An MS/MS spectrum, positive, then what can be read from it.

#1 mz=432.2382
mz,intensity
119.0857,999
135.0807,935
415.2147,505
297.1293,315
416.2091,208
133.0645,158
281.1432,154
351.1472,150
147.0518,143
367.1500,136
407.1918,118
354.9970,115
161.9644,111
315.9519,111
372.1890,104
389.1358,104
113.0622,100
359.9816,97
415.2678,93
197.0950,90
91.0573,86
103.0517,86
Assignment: Tentative composition C24H34NO6+. Estimated probability 0.53. Observed at 5.8 min.
Annotated peaks: 119.0857: C9H11+; 133.0645: C9H9O+; 135.0807: C9H11O+; 281.1432: C18H19NO2+•; 415.2147: C24H31O6+ loss of NH3; 416.2091: C23H30NO6+ loss of CH4

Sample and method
Organism or sample type: Mus musculus
Mass spectrometer: maXis
Run details: treatment: saline control; material: fetal intestine
Title: CalTech murine model autism study
Accession: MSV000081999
